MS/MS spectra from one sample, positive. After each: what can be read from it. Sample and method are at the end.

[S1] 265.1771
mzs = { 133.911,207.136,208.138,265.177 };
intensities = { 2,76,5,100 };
ann = ["","C11H20NaO2+ (loss of C3H6O)","","precursor"]
ID: Tentative composition C14H26NaO3+. Observed at 10.3 min.

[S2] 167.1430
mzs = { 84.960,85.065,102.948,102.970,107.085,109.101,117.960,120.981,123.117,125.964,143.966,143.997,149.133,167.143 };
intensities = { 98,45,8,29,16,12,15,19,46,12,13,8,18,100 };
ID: Ion C11H19O+, likely [M+H]+ of C11H18O; structure open. Observed at 10.3 min.

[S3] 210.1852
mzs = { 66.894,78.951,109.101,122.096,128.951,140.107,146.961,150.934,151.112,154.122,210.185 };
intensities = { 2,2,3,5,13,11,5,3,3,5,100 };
ann = ["","","C8H13+ (loss of C5H11NO)","C8H12N+ (loss of C5H12O)","","C8H14NO+ (loss of C5H10)","","","C10H15O+ (loss of C3H9N)","C9H16NO+ (loss of C4H8)","precursor"]
ID: Tentative composition C13H24NO+. Observed at 10.3 min.

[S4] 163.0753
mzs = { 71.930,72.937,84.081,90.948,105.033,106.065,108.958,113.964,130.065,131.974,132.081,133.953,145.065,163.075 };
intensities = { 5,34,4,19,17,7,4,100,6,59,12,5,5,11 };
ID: Composition C10H11O2+; not identified further. Much of the strong signal is not assigned to this ion. Observed at 10.3 min.

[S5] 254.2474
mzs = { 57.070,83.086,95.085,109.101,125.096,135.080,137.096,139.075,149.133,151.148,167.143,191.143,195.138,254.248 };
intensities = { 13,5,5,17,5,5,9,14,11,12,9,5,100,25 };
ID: Tentative composition C16H32NO+. This scan alone may not settle the call. Much of the strong signal is not assigned to this ion. Observed at 10.3 min.

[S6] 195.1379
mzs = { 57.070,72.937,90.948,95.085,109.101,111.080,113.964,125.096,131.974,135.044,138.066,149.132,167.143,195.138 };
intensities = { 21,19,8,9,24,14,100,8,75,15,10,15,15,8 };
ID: Ion C12H19O2+, likely [M+H]+ of C12H18O2; structure open. Much of the strong signal is not assigned to this ion. Observed at 10.3 min.

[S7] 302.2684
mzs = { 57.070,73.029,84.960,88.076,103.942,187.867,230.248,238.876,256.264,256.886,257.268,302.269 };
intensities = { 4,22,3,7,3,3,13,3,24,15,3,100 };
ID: No annotation. Observed at 10.3 min.

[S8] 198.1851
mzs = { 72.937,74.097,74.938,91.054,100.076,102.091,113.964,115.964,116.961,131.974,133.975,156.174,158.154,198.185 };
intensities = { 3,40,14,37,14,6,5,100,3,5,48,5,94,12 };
ann = ["","C4H12N+ (loss of C8H12O)","","C7H7+ (loss of C5H17NO)","C5H10NO+ (loss of C7H14)","C5H12NO+ (loss of C7H12)","","","","","","C10H22N+ (loss of C2H2O)","C9H20NO+ (loss of C3H4)","precursor"]
ID: Tentative composition C12H24NO+. Observed at 10.3 min.

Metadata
Instrument: Q Exactive
Run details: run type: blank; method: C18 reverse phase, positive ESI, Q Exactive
Study: ONR Primary Bile acids
Repository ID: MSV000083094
